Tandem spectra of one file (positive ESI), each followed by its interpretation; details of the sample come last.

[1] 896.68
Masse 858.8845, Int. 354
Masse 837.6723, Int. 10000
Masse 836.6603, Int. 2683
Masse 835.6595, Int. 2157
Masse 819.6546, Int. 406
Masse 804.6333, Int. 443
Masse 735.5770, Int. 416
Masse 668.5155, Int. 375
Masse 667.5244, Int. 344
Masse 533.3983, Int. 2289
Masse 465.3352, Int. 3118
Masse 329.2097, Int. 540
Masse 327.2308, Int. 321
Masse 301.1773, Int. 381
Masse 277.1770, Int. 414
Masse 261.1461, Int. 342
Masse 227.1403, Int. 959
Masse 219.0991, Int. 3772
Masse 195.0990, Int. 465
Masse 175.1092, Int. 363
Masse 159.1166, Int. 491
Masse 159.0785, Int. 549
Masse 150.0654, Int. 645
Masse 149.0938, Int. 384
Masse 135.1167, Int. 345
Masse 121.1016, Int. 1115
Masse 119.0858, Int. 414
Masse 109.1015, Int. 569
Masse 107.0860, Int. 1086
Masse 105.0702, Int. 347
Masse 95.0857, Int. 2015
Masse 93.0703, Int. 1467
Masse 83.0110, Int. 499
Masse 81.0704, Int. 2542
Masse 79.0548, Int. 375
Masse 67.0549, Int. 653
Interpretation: Small ions: 109.1015 C8H13+, 107.0860 C8H11+, 95.0857 C7H11+, 93.0703 C7H9+, 81.0704 C6H9+, 67.0549 C5H7+. Retention 630 s.

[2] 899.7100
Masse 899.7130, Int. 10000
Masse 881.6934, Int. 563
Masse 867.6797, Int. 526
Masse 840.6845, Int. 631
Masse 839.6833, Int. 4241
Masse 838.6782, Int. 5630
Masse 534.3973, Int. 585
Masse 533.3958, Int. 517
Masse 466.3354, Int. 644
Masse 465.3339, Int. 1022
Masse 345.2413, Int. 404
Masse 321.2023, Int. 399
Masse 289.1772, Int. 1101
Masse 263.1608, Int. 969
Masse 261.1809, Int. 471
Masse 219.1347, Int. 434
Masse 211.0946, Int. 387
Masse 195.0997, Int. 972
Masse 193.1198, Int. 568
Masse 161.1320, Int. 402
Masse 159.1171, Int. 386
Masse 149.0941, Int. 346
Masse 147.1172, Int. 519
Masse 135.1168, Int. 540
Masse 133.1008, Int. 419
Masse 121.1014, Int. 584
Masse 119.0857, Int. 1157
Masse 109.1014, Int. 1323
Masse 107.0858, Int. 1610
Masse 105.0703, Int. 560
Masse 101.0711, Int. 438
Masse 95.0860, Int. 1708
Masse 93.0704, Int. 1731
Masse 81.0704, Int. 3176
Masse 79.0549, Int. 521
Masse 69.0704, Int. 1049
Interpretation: Small ions: 159.1171 C12H15+, 147.1172 C11H15+, 119.0857 C9H11+, 109.1014 C8H13+, 107.0858 C8H11+, 105.0703 C8H9+, 101.0711 C4H9N2O+, 95.0860 C7H11+, 93.0704 C7H9+, 81.0704 C6H9+, 79.0549 C6H7+, 69.0704 C5H9+. Retention 631 s.

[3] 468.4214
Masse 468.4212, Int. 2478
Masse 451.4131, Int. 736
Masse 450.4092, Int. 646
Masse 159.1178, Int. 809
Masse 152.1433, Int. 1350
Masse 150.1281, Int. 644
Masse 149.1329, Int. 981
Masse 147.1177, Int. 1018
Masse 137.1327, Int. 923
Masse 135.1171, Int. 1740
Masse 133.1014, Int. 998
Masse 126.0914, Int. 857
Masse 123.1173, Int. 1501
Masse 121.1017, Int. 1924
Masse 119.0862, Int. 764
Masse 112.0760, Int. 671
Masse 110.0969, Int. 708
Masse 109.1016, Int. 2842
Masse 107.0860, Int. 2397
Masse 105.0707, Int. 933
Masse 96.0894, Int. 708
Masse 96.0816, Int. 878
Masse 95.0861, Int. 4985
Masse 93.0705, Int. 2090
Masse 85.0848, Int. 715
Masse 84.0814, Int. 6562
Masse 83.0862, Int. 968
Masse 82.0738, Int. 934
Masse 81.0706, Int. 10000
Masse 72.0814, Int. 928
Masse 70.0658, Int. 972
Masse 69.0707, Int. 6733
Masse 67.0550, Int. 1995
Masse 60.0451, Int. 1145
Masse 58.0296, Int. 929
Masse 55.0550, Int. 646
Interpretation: Small ions: 152.1433 C10H18N+, 150.1281 C10H16N+, 149.1329 C11H17+, 147.1177 C11H15+, 137.1327 C10H17+, 126.0914 C7H12NO+, 123.1173 C9H15+, 119.0862 C9H11+, 112.0760 C6H10NO+, 110.0969 C7H12N+, 109.1016 C8H13+, 107.0860 C8H11+, 105.0707 C8H9+, 95.0861 C7H11+, 93.0705 C7H9+, 84.0814 C5H10N+, 83.0862 C6H11+, 81.0706 C6H9+, 72.0814 C4H10N+, 70.0658 C4H8N+, 60.0451 C2H6NO+. Often a marker: 84.0814 (lysine or pipecolate immonium); isomers are possible. Retention 632 s.

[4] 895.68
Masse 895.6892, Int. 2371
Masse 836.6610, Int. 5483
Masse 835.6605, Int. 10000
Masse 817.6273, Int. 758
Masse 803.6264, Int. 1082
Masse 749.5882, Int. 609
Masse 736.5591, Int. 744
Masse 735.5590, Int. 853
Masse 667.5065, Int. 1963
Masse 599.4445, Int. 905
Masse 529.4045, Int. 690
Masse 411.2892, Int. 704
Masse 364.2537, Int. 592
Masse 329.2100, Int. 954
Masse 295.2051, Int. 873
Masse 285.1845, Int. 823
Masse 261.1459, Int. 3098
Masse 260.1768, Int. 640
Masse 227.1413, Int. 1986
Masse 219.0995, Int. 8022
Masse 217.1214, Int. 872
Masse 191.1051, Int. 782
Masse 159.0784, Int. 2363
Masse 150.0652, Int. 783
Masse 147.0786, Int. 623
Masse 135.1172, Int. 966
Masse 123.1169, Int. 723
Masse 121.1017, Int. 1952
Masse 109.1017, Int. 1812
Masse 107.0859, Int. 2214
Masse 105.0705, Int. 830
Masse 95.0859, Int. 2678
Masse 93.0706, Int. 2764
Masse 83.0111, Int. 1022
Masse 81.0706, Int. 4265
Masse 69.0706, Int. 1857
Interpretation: Small ions: 123.1169 C9H15+, 109.1017 C8H13+, 107.0859 C8H11+, 105.0705 C8H9+, 95.0859 C7H11+, 93.0706 C7H9+, 81.0706 C6H9+, 69.0706 C5H9+. Retention 632 s.

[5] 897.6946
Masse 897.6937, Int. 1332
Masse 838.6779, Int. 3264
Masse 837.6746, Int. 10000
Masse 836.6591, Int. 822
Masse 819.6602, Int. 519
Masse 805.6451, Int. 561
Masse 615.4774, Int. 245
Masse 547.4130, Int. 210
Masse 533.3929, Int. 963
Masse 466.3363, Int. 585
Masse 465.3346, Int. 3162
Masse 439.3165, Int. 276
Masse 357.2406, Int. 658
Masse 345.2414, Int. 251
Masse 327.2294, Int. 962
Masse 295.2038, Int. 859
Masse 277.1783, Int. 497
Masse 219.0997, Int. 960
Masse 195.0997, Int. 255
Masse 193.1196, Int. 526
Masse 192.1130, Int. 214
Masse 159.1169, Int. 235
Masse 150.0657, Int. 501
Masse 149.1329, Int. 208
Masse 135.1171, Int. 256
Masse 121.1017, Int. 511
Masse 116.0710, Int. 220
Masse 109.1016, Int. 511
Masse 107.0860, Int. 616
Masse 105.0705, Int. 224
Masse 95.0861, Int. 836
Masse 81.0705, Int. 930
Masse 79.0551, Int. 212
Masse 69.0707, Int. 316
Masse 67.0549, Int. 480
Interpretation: Small ions: 109.1016 C8H13+, 107.0860 C8H11+, 95.0861 C7H11+, 81.0705 C6H9+. Retention 633 s.

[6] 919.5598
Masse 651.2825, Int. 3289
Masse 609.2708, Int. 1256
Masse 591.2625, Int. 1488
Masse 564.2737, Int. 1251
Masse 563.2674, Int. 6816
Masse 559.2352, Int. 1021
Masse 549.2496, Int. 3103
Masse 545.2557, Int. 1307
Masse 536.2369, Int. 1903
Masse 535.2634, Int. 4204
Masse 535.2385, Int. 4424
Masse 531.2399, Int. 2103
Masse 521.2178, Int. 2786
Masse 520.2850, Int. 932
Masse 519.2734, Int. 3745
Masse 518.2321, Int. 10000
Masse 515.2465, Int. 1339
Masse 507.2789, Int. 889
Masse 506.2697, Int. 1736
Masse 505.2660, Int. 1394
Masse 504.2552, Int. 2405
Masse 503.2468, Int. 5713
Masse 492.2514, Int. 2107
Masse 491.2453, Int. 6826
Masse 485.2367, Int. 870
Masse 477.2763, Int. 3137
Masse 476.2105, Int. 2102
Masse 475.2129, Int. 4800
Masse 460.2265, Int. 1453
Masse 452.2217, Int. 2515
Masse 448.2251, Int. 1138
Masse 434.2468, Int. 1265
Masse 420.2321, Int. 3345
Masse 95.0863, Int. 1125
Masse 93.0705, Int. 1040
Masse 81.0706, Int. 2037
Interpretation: Small ions: 93.0705 C7H9+, 81.0706 C6H9+. Retention 633 s.

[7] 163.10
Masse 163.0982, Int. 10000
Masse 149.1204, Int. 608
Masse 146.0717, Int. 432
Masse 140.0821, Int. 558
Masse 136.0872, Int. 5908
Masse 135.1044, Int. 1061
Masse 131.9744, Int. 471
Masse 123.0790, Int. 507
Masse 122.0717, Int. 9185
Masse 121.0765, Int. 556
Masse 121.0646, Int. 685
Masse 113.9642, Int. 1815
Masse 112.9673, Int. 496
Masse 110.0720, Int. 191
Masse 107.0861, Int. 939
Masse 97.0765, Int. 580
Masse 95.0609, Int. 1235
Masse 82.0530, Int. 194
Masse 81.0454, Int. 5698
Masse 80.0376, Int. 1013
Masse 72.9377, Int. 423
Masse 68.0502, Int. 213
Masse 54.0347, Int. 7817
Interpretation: Small ions: 136.0872 C7H10N3+, 122.0717 C6H8N3+, 121.0765 C7H9N2+, 107.0861 C8H11+, 95.0609 C5H7N2+, 81.0454 C4H5N2+. Retention 633 s.

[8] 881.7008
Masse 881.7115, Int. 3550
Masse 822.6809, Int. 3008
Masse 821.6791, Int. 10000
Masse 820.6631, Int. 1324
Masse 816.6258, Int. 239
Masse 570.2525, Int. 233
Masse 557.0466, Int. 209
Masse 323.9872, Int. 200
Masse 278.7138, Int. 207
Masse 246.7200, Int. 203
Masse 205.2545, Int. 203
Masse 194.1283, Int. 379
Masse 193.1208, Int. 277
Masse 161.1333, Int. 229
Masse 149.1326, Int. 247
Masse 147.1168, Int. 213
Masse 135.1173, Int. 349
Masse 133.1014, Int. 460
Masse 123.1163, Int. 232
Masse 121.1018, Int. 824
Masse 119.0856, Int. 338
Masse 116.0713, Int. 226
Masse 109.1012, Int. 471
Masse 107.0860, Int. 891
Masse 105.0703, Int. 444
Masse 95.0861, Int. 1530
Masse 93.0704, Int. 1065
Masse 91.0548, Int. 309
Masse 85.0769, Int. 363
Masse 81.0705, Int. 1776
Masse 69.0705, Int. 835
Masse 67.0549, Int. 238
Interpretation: Small ions: 107.0860 C8H11+, 95.0861 C7H11+, 93.0704 C7H9+, 81.0705 C6H9+, 69.0705 C5H9+. Retention 633 s.

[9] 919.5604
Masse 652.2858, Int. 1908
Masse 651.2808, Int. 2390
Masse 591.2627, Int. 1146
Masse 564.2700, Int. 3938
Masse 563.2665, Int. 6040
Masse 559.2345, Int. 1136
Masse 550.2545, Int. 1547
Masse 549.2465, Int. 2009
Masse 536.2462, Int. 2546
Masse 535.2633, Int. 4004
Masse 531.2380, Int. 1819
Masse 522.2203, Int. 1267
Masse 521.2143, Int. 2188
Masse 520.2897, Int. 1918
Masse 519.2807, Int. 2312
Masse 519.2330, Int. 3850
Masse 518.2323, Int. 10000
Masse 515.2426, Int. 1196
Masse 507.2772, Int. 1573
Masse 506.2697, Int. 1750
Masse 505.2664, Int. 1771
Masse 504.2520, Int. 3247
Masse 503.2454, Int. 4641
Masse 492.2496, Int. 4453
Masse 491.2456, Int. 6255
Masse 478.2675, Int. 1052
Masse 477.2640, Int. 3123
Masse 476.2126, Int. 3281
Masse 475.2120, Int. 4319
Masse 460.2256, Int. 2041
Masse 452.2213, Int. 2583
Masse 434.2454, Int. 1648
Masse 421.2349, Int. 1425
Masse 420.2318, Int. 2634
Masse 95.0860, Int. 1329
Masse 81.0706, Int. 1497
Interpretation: Small ions: 95.0860 C7H11+, 81.0706 C6H9+. Retention 634 s.

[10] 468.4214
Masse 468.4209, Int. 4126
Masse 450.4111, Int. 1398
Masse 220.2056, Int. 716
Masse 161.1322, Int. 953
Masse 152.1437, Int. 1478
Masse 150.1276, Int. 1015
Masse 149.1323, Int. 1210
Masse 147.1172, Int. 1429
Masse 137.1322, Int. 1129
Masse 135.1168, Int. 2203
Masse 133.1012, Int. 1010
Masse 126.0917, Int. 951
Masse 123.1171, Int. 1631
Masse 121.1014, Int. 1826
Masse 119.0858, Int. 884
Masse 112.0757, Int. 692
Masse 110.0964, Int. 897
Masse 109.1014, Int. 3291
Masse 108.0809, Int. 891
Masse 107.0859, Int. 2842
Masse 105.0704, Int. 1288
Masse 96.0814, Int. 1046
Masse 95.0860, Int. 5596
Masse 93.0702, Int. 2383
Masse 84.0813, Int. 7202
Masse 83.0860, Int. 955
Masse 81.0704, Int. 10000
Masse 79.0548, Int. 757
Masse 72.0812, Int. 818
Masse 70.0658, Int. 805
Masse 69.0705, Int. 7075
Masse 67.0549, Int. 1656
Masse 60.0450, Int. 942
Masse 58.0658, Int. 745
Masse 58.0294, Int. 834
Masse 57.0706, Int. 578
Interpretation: Small ions: 161.1322 C12H17+, 152.1437 C10H18N+, 150.1276 C10H16N+, 149.1323 C11H17+, 147.1172 C11H15+, 137.1322 C10H17+, 126.0917 C7H12NO+, 123.1171 C9H15+, 119.0858 C9H11+, 112.0757 C6H10NO+, 110.0964 C7H12N+, 109.1014 C8H13+, 108.0809 C7H10N+, 107.0859 C8H11+, 105.0704 C8H9+, 96.0814 C6H10N+, 95.0860 C7H11+, 93.0702 C7H9+, 84.0813 C5H10N+, 83.0860 C6H11+, 81.0704 C6H9+, 79.0548 C6H7+, 72.0812 C4H10N+, 70.0658 C4H8N+, 69.0705 C5H9+, 67.0549 C5H7+, 60.0450 C2H6NO+, 58.0658 C3H8N+, 58.0294 C2H4NO+, 57.0706 C4H9+. Often a marker: 84.0813 (lysine or pipecolate immonium); isomers are possible. Retention 634 s.

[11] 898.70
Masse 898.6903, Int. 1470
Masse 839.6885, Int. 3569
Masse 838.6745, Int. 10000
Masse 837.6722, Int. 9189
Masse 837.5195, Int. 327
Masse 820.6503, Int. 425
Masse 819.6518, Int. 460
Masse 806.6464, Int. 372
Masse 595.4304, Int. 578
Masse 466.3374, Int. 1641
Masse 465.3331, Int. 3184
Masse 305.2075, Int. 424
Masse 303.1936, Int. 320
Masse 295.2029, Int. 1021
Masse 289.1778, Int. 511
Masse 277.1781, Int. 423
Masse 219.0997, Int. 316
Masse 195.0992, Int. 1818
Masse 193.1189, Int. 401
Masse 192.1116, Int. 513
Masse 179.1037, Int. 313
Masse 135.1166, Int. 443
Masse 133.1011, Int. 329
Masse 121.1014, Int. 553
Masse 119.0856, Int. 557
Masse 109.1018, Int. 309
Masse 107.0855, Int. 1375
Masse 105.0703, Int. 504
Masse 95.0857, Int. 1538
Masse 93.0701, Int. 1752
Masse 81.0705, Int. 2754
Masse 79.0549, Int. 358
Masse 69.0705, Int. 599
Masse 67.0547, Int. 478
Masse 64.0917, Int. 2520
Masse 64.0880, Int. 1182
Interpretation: Small ions: 119.0856 C9H11+, 107.0855 C8H11+, 105.0703 C8H9+, 95.0857 C7H11+, 93.0701 C7H9+, 81.0705 C6H9+, 69.0705 C5H9+. Retention 635 s.

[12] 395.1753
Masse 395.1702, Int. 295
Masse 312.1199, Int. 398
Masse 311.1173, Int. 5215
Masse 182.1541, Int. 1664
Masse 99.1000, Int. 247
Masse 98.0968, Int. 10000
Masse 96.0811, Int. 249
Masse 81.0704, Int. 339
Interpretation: Small ions: 98.0968 C6H12N+. Retention 635 s.

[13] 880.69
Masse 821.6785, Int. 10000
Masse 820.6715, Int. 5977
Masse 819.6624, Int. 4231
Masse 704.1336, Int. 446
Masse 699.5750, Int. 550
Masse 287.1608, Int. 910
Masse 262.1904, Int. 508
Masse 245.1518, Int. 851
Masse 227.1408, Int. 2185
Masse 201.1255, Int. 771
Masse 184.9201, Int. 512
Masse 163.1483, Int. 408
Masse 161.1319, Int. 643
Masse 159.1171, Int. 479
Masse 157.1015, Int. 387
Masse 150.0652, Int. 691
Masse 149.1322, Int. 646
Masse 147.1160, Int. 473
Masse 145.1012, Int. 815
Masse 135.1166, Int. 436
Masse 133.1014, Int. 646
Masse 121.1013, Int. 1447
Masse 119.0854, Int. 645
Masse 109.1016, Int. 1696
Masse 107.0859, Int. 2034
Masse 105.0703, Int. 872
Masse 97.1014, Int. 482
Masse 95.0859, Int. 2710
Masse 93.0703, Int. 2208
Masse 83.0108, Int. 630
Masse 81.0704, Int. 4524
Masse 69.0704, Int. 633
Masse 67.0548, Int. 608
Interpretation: Small ions: 149.1322 C11H17+, 145.1012 C11H13+, 119.0854 C9H11+, 109.1016 C8H13+, 107.0859 C8H11+, 105.0703 C8H9+, 95.0859 C7H11+, 93.0703 C7H9+, 81.0704 C6H9+, 69.0704 C5H9+, 67.0548 C5H7+. Retention 635 s.

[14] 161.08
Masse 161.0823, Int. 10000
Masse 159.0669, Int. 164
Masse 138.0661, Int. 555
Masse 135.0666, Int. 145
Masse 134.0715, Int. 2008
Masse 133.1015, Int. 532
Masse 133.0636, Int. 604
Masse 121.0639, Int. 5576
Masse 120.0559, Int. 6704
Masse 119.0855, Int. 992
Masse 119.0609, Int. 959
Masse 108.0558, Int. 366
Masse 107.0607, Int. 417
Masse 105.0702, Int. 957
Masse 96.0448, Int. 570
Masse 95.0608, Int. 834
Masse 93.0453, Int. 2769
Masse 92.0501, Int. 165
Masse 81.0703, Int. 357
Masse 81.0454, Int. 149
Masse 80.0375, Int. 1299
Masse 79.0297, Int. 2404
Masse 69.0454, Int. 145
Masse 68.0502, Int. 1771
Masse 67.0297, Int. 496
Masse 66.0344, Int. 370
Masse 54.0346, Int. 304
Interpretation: Small ions: 108.0558 C5H6N3+, 107.0607 C6H7N2+, 96.0448 C5H6NO+, 95.0608 C5H7N2+, 93.0453 C5H5N2+, 81.0703 C6H9+, 79.0297 C4H3N2+, 68.0502 C4H6N+, 67.0297 C3H3N2+, 66.0344 C4H4N+. Retention 636 s.

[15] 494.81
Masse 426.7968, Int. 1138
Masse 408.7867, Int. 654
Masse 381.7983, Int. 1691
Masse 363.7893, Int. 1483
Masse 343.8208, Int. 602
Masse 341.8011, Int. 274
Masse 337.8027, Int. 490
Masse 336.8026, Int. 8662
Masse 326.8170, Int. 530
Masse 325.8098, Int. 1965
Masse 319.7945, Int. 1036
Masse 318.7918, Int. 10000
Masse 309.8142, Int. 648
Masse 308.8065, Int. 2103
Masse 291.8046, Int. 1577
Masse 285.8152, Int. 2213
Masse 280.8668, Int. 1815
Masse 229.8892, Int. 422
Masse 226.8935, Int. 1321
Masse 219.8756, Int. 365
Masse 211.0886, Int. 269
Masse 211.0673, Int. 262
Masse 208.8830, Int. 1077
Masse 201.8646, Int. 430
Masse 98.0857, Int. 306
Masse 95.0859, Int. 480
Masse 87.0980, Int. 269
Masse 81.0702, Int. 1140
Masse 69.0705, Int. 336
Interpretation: Likely inorganic or metal-containing ion. Estimated probability 0.80. Retention 636 s.

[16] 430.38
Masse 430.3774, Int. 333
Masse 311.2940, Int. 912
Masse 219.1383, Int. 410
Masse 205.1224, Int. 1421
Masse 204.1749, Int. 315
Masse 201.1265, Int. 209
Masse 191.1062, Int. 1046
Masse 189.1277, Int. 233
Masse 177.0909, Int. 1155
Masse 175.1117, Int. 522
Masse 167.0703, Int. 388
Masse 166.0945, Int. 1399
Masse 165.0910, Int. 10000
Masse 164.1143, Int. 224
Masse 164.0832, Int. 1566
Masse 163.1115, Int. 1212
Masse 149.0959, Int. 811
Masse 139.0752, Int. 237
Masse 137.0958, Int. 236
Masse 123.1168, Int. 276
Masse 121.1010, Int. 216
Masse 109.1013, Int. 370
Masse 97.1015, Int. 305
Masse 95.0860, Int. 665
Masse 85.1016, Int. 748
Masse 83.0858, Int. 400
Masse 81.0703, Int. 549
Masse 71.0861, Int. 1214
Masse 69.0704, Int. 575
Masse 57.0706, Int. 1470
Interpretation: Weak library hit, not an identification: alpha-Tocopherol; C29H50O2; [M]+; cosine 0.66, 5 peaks. Small ions: 95.0860 C7H11+, 85.1016 C6H13+, 81.0703 C6H9+, 71.0861 C5H11+, 69.0704 C5H9+, 57.0706 C4H9+. Retention 636 s.

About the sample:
Organism or sample type: Euphorbiaceae
Instrument: Q-Exactive Plus
Preparation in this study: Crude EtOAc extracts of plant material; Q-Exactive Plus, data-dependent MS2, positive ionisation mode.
Setting: New Caledonia
Material: plant crude extract
Method: Q-Exactive Plus, ddMS2, positive mode
Extract: ethyl acetate
Data set: New Caledonian Euphorbiaceae part1
Keywords: euphorbiaceae, new-caledonia
MassIVE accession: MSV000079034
